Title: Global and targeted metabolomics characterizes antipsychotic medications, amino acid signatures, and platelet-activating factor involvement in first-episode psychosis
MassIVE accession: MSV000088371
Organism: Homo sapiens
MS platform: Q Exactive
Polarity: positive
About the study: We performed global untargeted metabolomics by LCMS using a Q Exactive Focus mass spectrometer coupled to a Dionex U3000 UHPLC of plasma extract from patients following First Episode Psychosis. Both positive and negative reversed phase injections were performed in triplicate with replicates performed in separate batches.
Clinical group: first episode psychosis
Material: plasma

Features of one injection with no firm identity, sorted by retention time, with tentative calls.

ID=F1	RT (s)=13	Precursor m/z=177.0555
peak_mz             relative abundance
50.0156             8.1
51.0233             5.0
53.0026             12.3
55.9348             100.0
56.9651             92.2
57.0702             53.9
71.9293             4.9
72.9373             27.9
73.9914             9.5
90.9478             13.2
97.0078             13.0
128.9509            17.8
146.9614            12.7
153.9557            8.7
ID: By mass alone: 51.0233 C4H3+. No confident formula. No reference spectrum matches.

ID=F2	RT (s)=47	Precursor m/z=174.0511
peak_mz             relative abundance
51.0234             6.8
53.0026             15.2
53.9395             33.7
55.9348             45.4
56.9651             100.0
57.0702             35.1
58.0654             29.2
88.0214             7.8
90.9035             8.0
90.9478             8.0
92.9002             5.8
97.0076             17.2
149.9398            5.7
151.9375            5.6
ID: By mass alone: 51.0234 C4H3+. No confident formula. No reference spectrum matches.

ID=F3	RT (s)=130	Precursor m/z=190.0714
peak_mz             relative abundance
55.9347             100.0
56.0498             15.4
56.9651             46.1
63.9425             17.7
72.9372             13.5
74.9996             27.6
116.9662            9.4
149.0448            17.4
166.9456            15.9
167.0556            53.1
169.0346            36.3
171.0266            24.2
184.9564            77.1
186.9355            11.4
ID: By mass alone: 56.0498 C3H6N+. No confident formula. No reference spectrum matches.

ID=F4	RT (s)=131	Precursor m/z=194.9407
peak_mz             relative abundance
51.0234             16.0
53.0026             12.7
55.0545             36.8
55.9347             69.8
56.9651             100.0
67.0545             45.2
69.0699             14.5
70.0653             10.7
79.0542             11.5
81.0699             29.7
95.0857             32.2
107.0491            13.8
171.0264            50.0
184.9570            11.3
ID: No confident formula. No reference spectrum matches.

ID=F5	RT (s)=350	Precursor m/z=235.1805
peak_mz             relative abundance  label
70.3047             4.1
86.0964             100.0               C5H12N+
102.3086            5.0
128.1942            4.6
235.1806            11.1                precursor
ID: Ion C14H23N2O+, likely [M+H]+ of C14H22N2O; structure open. A better scan would help confirm this. (p = 0.91)

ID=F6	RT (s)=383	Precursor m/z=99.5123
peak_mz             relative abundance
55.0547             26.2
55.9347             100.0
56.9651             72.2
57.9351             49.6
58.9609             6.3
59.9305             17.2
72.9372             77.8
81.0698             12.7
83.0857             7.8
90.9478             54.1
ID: No confident formula. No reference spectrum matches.

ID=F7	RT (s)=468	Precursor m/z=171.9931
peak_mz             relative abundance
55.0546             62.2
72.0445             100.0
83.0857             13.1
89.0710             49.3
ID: No confident formula. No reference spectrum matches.

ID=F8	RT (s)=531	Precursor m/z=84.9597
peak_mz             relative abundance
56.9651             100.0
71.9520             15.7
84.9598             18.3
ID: Reads as inorganic or metal-containing ion. (p = 0.80)
